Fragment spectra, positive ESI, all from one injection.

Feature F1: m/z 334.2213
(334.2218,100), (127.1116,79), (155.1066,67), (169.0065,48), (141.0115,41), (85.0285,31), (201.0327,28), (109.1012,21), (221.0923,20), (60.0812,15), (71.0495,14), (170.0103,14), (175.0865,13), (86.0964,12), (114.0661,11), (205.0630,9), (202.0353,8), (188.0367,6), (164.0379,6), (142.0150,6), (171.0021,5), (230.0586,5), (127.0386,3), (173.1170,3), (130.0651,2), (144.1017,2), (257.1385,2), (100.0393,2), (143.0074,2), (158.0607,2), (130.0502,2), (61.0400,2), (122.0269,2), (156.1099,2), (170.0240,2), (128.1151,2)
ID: Fragments with one fitting formula: 155.1066 C9H15O2+, 127.1116 C8H15O+, 114.0661 C4H8N3O+, 109.1012 C8H13+, 86.0964 C5H12N+, 85.0285 C4H5O2+, 71.0495 C4H7O+, 60.0812 C3H10N+. Commonly read as 86.0964 (leucine or isoleucine immonium), 85.0285 (the acylcarnitine marker), though other structures fit. Retention time: 0.8 min.

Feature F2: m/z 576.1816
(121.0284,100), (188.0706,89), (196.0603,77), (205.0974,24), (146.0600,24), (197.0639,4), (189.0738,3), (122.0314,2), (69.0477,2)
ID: Formula candidates: C26H30N3O12+ (score 0.33, explains 97%). Retention time: 0.8 min.

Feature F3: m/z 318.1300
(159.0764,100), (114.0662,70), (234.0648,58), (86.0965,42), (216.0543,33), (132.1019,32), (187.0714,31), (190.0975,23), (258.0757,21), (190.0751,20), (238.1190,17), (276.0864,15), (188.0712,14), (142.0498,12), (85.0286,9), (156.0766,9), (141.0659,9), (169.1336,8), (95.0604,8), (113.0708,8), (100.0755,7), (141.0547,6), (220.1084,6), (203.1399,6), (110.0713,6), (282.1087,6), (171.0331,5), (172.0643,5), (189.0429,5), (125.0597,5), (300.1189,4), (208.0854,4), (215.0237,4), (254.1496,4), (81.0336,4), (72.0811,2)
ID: Ion formula probably C15H21NNaO5+. Another ion of the same compound would help confirm this. Retention time: 0.9 min.

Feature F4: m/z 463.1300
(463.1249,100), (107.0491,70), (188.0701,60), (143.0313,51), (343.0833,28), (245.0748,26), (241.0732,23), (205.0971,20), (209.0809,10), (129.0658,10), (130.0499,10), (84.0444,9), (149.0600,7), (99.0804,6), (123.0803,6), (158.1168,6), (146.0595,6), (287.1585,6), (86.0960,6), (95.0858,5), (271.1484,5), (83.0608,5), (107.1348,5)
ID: Fragments with one fitting formula: 130.0499 C5H8NO3+, 129.0658 C5H9N2O2+, 123.0803 C8H11O+, 107.0491 C7H7O+, 99.0804 C6H11O+, 95.0858 C7H11+, 86.0960 C5H12N+, 84.0444 C4H6NO+, 83.0608 C4H7N2+. Retention time: 0.9 min.

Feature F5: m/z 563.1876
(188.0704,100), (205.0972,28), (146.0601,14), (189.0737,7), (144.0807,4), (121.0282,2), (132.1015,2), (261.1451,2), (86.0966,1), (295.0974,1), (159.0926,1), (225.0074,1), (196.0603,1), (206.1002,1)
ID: No annotation. Retention time: 1.0 min.

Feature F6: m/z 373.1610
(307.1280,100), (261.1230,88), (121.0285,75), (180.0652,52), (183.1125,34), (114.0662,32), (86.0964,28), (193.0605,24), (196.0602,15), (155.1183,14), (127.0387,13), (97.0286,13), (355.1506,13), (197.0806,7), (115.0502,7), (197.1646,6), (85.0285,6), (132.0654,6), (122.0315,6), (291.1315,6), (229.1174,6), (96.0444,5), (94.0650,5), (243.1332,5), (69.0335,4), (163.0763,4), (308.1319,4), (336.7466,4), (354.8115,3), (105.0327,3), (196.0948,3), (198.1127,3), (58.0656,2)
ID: Formula candidates: C17H21N6O4+ (score 0.52, explains 100%); C16H25N2O8+ (score 0.20, explains 94%). The first would be C17H20N6O4 as [M+H]+. If C17H21N6O4+: fragments: 355.1506 C17H19N6O3+, 261.1230 C14H17N2O3+, 229.1174 C10H17N2O4+, 197.0806 C10H13O4+, 196.0602 C9H10NO4+, 193.0605 C9H9N2O3+, 183.1125 C9H15N2O2+, 180.0652 C9H10NO3+, 155.1183 C8H15N2O+, 132.0654 C5H10NO3+, 127.0387 C6H7O3+, 121.0285 C7H5O2+, 115.0502 C4H7N2O2+, 114.0662 C4H8N3O+, 97.0286 C5H5O2+, 96.0444 C5H6NO+, 94.0650 C6H8N+, 86.0964 C5H12N+, 85.0285 C4H5O2+, 69.0335 C4H5O+. Precursor loses H2O to 355.1506. Retention time: 1.0 min.

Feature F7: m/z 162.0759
(84.9598,100), (97.0284,68) (C5H5O2+ (loss of CH7NO2)), (85.0285,54) (C4H5O2+ (loss of C2H7NO2)), (135.0077,47), (69.0338,40) (C4H5O+ (loss of C2H7NO3)), (139.0294,39), (144.0654,39) (C6H10NO3+ (loss of H2O)), (103.0390,39) (C4H7O3+ (loss of C2H5NO)), (132.9694,37), (105.0334,30), (116.9971,30), (162.0769,27) (C6H12NO4+ precursor), (102.9702,27), (60.0812,24) (C3H10N+), (150.9801,23), (99.0440,23) (C5H7O2+ (loss of CH5NO2)), (74.0603,22) (C3H8NO+ (loss of C3H4O3)), (127.0391,20) (C6H7O3+ (loss of H2O + NH3)), (120.0654,19) (C4H10NO3+ (loss of C2H2O)), (117.0546,18) (C5H9O3+ (loss of CH3NO)), (102.0551,17) (C4H8NO2+ (loss of C2H4O2)), (115.0388,16) (C5H7O3+ (loss of CH5NO)), (98.9864,16), (98.0601,15) (C5H8NO+ (loss of CH2O2 + H2O)), (139.9820,14), (120.9808,14), (81.0337,13) (C5H5O+ (loss of CH7NO3)), (73.0286,12) (C3H5O2+ (loss of C3H7NO2)), (96.0444,12) (C5H6NO+ (loss of CH6O3)), (57.0340,11) (C3H5O+), (84.0446,11) (C4H6NO+ (loss of C2H6O3)), (60.0448,11) (C2H6NO+), (61.0400,11), (76.0395,11) (C2H6NO2+ (loss of C4H6O2)), (83.0491,10) (C5H7O+ (loss of CH5NO3)), (55.0183,10) (C3H3O+)
ID: Composition C6H12NO4+; not identified further. Retention time: 1.1 min.

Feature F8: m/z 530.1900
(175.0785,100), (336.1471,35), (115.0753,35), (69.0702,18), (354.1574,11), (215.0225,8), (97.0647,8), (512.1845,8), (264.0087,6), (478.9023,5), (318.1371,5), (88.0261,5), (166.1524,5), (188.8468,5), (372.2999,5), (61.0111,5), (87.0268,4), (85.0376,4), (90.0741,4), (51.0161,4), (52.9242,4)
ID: Precursor loses C6H8O6 to 354.1574. Fragments with one fitting formula: 115.0753 C6H11O2+, 97.0647 C6H9O+, 69.0702 C5H9+. Retention time: 1.1 min.

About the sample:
Organism or sample type: Homo sapiens
MS platform: Q Exactive
Study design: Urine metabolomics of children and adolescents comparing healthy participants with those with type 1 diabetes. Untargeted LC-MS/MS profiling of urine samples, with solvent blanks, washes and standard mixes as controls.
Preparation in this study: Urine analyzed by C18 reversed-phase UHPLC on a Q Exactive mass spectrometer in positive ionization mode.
Material: urine
Method: C18 RP-UHPLC positive mode, Q Exactive
Clinical group: type 1 diabetes
Dataset: SEED Grants - - Urine
Accession: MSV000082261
